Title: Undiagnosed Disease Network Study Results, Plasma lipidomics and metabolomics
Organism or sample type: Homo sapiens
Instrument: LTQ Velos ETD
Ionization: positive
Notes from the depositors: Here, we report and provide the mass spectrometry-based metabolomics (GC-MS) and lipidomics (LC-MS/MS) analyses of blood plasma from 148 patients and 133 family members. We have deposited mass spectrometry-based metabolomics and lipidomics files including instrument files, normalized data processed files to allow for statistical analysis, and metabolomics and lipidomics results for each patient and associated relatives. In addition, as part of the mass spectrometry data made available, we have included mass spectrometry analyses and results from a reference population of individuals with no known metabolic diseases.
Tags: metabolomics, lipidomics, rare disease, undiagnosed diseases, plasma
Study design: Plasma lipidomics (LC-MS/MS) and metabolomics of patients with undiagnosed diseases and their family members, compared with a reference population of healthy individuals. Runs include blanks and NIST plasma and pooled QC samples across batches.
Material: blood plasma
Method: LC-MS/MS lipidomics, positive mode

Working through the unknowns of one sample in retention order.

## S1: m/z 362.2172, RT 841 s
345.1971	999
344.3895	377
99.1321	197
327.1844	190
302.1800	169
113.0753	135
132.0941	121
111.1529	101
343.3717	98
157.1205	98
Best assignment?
The ion is C17H32NO7+. A better scan would help confirm this.

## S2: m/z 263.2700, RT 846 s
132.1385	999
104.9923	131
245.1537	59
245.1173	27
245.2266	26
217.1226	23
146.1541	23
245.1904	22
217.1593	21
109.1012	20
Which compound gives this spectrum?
Ion formula probably C14H35N2O2+.

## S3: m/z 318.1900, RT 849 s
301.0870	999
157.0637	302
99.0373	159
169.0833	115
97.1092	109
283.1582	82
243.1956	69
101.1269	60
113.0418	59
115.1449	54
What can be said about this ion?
The ion is C15H28NO6+. A better scan would help confirm this. Some main peaks are unassigned, so the spectrum may be mixed.

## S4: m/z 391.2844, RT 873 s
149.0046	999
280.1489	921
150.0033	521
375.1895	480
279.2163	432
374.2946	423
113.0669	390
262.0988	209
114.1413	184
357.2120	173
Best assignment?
Ion formula probably C24H39O4+. A better scan would help confirm this. Some main peaks are unassigned, so the spectrum may be mixed.

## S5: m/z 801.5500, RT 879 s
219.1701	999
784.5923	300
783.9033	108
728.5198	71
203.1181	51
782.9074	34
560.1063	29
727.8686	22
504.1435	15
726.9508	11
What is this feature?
[M+NH4]+ of C48H69N3O6; best candidate, uncertain: Irganox 3114, CC(C)(C)c1cc(Cn2c(=O)n(Cc3cc(C(C)(C)C)c(O)c(C(C)(C)C)c3)c(=O)n(Cc3cc(C(C)(C)C)c(O)c(C(C)(C)C)c3)c2=O)cc(C(C)(C)C)c1O. A better scan would help confirm this.
Candidates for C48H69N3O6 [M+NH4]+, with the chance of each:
Irganox 3114, CC(C)(C)c1cc(Cn2c(=O)n(Cc3cc(C(C)(C)C)c(O)c(C(C)(C)C)c3)c(=O)n(Cc3cc(C(C)(C)C)c(O)c(C(C)(C)C)c3)c2=O)cc(C(C)(C)C)c1O 0.61
none of these 0.39

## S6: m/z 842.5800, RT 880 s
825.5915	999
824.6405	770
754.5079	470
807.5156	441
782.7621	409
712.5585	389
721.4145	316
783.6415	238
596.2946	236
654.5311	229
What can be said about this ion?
Ion formula probably C50H76N5O6+. This ion alone may not settle the call.

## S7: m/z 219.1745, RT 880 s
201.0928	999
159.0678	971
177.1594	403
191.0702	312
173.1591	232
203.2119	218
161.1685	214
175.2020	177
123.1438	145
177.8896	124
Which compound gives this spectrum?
Ion formula probably C15H23O+. A better scan would help confirm this. Some main peaks are unassigned, so the spectrum may be mixed.

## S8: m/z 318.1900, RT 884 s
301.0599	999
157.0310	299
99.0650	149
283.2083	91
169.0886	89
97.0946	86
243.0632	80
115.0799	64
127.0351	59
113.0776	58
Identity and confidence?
The ion is C15H28NO6+. A better scan would help confirm this. Some main peaks are unassigned, so the spectrum may be mixed.

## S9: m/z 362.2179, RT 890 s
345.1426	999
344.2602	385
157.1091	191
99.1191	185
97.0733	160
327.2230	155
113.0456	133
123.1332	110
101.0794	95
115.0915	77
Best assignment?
The ion is C17H32NO7+. A better scan would help confirm this.

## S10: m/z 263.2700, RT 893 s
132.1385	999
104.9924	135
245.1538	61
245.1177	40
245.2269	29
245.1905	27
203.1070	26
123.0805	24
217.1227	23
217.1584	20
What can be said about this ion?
Ion formula probably C14H35N2O2+.

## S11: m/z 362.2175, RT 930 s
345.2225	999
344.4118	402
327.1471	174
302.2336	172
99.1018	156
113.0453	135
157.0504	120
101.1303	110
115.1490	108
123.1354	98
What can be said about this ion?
The ion is C17H32NO7+. A better scan would help confirm this.

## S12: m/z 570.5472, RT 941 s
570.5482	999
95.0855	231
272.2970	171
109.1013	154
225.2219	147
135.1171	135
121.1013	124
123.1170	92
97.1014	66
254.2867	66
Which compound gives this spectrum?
Fragments with one fitting formula: 135.1171 C10H15+, 109.1013 C8H13+, 95.0855 C7H11+.

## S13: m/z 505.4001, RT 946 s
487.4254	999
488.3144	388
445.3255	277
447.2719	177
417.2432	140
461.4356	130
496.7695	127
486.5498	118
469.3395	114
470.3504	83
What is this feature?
Ion formula probably C30H53N2O4+. A better scan would help confirm this.

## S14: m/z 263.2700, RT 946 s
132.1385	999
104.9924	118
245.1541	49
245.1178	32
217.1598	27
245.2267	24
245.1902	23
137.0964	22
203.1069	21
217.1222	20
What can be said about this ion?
Ion formula probably C14H35N2O2+.

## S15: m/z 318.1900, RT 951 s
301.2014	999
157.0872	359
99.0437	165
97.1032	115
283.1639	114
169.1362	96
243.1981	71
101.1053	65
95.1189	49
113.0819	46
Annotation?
The ion is C15H28NO6+. A better scan would help confirm this. Some main peaks are unassigned, so the spectrum may be mixed.

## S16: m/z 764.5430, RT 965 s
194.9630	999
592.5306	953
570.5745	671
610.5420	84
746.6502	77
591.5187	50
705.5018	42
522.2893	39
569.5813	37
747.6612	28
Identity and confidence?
Ion formula probably C40H79NO10P+. A better scan would help confirm this.

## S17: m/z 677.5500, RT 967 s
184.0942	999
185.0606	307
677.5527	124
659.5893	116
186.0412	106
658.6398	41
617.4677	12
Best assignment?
Ion formula probably C37H76N2O6P+. The selected precursor is its M+2 isotope peak.

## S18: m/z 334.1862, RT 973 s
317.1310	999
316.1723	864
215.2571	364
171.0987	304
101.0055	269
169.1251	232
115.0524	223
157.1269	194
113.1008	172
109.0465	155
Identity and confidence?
No confident match or formula.

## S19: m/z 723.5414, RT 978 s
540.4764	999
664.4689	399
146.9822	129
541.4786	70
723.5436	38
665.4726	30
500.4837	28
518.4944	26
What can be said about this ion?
Mass differences fit C3H9N to 664.4689. Tentatively the lipid SM 34:2;O2 (C39H77N2O6P, [M+Na]+).

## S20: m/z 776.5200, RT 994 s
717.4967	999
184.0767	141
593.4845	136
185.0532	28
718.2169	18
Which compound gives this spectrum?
Ion formula probably C44H75NO8P+. A better scan would help confirm this. Some main peaks are unassigned, so the spectrum may be mixed.

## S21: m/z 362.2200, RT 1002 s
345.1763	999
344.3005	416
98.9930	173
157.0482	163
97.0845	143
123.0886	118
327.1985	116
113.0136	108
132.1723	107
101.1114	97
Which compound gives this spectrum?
Unassigned.

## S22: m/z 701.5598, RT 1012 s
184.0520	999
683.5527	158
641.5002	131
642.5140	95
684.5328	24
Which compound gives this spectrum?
Mass differences fit H2O to 683.5527. Ion formula probably C39H78N2O6P+. A better scan would help confirm this.

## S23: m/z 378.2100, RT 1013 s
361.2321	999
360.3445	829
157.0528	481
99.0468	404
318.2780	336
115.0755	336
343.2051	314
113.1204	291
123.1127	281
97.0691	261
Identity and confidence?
Fragments with one fitting formula: 115.0755 C6H11O2+.

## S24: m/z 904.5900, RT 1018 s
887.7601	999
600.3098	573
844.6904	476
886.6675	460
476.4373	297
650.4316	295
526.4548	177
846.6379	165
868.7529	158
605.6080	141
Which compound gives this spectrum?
Ion formula probably C47H87NO13P+.

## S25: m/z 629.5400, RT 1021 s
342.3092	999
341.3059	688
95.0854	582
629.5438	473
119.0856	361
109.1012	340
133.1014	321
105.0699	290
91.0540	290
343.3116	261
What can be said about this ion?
Ion formula probably C41H71O4+. The selected precursor is its M+2 isotope peak.

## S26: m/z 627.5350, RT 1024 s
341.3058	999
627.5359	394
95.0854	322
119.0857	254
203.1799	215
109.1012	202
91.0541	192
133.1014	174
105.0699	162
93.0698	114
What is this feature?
Ion formula probably C41H71O4+.

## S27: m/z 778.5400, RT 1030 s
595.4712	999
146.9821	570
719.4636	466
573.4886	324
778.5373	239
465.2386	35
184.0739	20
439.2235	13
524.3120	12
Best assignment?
Ion formula probably C42H78NNaO8P+. Likely class: Glycerophospholipids.

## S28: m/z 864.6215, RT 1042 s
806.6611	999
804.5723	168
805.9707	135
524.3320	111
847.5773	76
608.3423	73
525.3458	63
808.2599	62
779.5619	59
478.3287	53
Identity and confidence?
Ion formula probably C46H90NO11S+. A better scan would help confirm this. Some main peaks are unassigned, so the spectrum may be mixed.

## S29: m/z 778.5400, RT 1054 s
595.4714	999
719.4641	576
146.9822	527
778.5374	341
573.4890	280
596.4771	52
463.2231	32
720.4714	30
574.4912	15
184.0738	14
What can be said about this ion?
Ion formula probably C42H78NNaO8P+.

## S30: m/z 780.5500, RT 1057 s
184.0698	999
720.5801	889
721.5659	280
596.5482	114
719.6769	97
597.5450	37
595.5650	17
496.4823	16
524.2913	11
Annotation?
Ion formula probably C44H79NO8P+.

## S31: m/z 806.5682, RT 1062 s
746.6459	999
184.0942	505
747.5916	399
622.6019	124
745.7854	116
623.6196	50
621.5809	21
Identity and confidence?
Ion formula probably C46H81NO8P+. A better scan would help confirm this. Some main peaks are unassigned, so the spectrum may be mixed.

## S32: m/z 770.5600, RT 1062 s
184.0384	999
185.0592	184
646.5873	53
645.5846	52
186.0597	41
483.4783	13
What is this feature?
Ion formula probably C43H79NO8P+. The selected precursor is its M+2 isotope peak.

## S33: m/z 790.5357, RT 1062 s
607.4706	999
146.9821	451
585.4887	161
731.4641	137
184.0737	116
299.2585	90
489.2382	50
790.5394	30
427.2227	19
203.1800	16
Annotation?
Mass differences fit C3H9N to 731.4641. C43H78NNaO8P+; most likely C43H78NO8P as [M+Na]+. No structure assigned.

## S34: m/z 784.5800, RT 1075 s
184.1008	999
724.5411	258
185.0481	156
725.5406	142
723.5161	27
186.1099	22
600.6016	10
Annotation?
Tentatively the lipid PC 36:3 (C44H82NO8P, [M+H]+). A better scan would help confirm this.
